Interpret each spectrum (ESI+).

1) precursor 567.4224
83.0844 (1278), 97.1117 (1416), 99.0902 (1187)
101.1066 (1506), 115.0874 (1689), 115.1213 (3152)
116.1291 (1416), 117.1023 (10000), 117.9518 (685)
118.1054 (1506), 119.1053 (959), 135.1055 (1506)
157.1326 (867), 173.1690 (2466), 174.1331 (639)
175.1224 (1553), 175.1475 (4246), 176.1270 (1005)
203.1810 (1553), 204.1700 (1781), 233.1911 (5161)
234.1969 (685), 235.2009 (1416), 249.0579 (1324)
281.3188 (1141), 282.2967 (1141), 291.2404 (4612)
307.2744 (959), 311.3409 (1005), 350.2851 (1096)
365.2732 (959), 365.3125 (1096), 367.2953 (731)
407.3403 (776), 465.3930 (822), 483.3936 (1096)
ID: By mass alone: 119.1053 C6H15O2+, 117.1023 C5H13N2O+, 115.1213 C6H15N2+, 115.0874 C5H11N2O+, 101.1066 C5H13N2+, 99.0902 C5H11N2+, 83.0844 C6H11+. No formula scored well. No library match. Observed at 547 s.

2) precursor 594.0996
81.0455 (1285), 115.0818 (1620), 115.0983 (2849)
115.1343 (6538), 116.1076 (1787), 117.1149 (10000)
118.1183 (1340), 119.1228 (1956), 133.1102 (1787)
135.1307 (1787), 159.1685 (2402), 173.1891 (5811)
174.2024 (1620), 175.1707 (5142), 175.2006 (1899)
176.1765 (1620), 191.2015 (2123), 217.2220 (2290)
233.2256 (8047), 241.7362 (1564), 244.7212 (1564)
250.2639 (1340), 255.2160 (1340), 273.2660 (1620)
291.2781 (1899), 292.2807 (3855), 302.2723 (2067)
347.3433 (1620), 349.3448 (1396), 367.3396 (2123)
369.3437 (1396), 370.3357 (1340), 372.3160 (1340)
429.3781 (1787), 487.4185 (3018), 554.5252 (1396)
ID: By mass alone: 173.1891 C11H25O+, 117.1149 C4H13N4+, 81.0455 C4H5N2+. No formula scored well. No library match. Observed at 567 s.

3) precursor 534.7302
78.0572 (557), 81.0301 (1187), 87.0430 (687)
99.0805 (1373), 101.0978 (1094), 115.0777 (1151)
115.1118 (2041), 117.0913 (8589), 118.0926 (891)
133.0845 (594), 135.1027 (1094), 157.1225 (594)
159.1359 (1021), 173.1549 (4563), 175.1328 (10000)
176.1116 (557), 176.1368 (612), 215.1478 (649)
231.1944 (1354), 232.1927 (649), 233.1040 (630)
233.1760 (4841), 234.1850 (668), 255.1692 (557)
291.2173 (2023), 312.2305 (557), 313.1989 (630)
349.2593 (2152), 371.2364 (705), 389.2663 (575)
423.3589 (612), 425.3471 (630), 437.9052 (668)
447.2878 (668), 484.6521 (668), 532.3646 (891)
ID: By mass alone: 101.0978 C6H13O+, 87.0430 C4H7O2+. No formula scored well. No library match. Observed at 452 s.

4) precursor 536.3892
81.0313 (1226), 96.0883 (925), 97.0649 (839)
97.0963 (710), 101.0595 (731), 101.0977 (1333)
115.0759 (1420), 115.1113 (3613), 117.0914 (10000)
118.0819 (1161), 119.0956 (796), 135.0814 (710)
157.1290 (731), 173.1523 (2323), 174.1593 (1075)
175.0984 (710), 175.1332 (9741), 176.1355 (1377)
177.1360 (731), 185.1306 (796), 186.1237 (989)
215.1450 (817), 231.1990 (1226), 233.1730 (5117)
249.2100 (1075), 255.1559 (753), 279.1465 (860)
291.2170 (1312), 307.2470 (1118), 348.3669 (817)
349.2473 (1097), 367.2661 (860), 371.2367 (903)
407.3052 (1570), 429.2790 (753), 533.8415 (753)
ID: By mass alone: 174.1593 C8H20N3O+, 101.0977 C6H13O+. No formula scored well. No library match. Observed at 446 s.

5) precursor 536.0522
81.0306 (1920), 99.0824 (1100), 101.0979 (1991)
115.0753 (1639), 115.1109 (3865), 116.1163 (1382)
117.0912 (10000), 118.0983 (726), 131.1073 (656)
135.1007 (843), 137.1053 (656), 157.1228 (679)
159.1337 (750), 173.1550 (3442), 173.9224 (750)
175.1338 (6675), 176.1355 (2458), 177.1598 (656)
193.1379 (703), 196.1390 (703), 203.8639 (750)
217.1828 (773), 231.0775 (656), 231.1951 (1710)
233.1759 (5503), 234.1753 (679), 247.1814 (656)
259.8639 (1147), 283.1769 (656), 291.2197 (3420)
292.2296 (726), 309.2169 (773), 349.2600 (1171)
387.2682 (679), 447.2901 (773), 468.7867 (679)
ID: By mass alone: 135.1007 C6H15O3+, 118.0983 C4H12N3O+, 101.0979 C6H13O+, 99.0824 C6H11O+. No formula scored well. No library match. Observed at 467 s.

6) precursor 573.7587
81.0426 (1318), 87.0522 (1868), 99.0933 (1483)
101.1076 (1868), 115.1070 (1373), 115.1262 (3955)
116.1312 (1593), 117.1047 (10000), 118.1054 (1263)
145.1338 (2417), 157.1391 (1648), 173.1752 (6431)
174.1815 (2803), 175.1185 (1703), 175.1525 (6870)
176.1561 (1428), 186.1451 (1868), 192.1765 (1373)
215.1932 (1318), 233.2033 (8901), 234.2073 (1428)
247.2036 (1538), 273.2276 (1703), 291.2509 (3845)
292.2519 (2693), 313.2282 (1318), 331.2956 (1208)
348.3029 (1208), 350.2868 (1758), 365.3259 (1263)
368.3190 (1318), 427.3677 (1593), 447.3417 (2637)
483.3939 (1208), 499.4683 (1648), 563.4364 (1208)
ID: By mass alone: 173.1752 C8H21N4+, 101.1076 C5H13N2+, 99.0933 C5H11N2+. No formula scored well. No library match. Observed at 553 s.

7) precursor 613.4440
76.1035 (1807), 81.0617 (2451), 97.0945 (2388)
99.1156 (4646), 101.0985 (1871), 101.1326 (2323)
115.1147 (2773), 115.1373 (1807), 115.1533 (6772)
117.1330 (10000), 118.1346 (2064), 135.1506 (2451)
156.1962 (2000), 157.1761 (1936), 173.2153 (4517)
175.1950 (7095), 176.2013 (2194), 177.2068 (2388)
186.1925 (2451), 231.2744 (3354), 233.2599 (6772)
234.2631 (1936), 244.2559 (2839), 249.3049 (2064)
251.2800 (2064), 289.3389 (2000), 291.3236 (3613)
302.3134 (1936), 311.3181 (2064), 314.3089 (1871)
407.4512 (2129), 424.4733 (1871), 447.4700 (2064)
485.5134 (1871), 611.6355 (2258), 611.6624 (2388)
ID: Mass differences fit C12H20O10 to 289.3389. By mass alone: 101.1326 C7H17+, 99.1156 C7H15+. No formula scored well. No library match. Observed at 590 s.

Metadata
Organism or sample type: Homo sapiens
Mass spectrometer: maXis
Material: skin swab, chest
Time: Week 7
Method: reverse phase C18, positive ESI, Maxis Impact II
Clinical group: healthy
Title: Lululemon clothes study
Accession: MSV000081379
